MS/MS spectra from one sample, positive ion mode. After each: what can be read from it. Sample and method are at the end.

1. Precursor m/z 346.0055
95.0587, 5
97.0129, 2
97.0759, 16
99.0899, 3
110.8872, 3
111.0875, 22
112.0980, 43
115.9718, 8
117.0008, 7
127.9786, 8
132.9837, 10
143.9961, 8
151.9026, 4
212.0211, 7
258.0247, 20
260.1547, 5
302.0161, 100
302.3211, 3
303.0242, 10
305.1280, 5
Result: Mass differences fit CO2 to 302.0161. Small ions: 97.0759 C5H9N2+. Candidate ion formulas, none certain: C12H13ClN3O3S2+ 0.09. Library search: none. Observed at 0.2 min.

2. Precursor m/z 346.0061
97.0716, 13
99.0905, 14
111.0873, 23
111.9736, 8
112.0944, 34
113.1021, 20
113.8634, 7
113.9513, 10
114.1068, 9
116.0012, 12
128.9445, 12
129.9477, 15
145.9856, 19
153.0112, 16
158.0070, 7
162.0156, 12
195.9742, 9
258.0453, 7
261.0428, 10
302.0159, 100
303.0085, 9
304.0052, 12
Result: Mass differences fit CO2 to 302.0159. Small ions: 99.0905 C5H11N2+. No confident formula. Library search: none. Observed at 0.4 min.

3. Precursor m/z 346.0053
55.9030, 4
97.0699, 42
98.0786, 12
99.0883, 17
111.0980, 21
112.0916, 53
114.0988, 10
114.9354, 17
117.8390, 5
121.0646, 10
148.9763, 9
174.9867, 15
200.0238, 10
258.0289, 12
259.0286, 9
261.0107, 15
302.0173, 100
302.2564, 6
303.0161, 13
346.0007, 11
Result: Mass differences fit CO2 to 302.0173. Small ions: 121.0646 C8H9O+. No confident formula. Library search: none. Observed at 1.7 min.

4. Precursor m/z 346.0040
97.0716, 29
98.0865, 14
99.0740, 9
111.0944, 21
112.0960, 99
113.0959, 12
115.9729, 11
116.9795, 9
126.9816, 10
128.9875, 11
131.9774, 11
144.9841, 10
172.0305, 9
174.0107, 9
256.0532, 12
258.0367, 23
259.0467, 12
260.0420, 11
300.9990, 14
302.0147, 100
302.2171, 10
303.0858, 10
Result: Mass differences fit CO2 to 302.0147. Small ions: 113.0959 C7H13O+. No confident formula. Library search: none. Observed at 0.5 min.

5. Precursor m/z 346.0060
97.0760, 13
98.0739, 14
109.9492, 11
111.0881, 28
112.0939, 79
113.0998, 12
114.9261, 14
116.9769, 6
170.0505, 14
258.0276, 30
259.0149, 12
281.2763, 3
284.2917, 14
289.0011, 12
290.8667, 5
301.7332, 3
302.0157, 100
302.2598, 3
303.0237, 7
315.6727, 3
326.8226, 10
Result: Mass differences fit CO2 to 302.0157. Small ions: 97.0760 C5H9N2+. No confident formula. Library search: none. Observed at 0.9 min.

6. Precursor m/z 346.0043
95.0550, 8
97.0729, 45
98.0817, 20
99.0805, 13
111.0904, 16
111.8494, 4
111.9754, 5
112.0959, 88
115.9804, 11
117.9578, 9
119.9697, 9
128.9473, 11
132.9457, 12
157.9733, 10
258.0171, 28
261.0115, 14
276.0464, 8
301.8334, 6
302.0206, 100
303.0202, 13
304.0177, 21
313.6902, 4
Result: Small ions: 111.0904 C6H11N2+, 99.0805 C6H11O+. No confident formula. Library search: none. Observed at 0.3 min.

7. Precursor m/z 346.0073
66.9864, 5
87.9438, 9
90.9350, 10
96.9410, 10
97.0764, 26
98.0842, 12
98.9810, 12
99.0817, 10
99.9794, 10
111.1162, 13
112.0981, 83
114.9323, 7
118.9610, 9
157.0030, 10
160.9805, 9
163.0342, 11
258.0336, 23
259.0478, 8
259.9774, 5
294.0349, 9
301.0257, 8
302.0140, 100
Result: Small ions: 111.1162 C8H15+, 97.0764 C5H9N2+. No confident formula. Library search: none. Observed at 1.0 min.

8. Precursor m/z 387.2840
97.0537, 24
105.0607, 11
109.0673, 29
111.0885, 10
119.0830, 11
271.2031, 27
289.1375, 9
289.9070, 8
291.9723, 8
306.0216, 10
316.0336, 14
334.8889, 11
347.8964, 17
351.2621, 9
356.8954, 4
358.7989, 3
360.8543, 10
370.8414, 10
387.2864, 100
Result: Best ion formula, uncertain: C25H39O3+. This scan alone may not settle the call. Observed at 1.1 min.

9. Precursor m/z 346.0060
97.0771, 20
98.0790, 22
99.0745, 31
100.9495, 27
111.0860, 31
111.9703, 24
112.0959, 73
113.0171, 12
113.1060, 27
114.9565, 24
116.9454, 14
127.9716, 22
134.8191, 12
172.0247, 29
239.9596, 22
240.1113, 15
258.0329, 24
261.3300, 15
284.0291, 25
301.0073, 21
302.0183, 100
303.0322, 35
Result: Mass differences fit CO2 to 302.0183. Small ions: 113.1060 C6H13N2+. No confident formula. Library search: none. Observed at 1.8 min.

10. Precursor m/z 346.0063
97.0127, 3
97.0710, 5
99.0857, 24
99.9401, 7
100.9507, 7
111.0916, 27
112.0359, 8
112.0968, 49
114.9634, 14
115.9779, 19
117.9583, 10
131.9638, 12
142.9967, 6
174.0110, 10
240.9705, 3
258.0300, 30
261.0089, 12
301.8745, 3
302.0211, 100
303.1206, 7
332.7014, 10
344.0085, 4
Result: Small ions: 142.9967 C5H3O5+, 111.0916 C6H11N2+. No confident formula. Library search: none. Observed at 1.6 min.

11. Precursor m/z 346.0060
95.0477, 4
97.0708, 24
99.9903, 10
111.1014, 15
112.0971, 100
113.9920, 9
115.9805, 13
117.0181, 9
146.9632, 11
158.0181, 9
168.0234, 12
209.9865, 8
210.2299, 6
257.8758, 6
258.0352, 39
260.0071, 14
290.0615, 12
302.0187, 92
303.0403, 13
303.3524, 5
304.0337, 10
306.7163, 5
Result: Mass differences fit CO2 to 302.0187, C3H2O3 to 260.0071. Small ions: 117.0181 C4H5O4+. No confident formula. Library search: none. Observed at 0.2 min.

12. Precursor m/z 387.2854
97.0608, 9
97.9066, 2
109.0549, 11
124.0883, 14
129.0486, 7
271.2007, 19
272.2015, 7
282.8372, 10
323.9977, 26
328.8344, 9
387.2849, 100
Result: Best ion formula, uncertain: C25H39O3+. Observed at 1.7 min.

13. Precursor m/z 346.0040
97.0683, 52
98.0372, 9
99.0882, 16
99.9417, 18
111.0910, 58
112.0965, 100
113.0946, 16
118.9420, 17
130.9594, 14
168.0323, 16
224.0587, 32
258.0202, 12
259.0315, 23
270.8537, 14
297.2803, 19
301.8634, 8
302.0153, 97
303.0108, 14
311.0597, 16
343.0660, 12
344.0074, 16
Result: Mass differences fit CO2 to 302.0153. Small ions: 111.0910 C6H11N2+. No confident formula. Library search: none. Observed at 1.5 min.

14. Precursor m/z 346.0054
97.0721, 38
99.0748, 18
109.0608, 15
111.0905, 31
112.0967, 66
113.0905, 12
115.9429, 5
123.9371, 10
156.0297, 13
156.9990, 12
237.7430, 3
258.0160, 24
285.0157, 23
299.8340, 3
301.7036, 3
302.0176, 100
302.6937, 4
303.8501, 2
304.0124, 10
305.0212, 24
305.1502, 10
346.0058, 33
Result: Mass differences fit CO2 to 302.0176. Small ions: 111.0905 C6H11N2+. No confident formula. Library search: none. Observed at 0.9 min.

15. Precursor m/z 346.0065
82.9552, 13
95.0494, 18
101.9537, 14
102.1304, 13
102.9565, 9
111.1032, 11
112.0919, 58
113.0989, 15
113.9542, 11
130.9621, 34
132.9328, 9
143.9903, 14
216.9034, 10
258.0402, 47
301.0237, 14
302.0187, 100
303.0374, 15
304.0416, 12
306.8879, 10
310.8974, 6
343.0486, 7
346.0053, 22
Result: Mass differences fit CO2 to 302.0187. Small ions: 95.0494 C6H7O+. No confident formula. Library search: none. Observed at 1.9 min.

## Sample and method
Mass spectrometer: micrOTOF-Q II
Run details: run type: blank
Study: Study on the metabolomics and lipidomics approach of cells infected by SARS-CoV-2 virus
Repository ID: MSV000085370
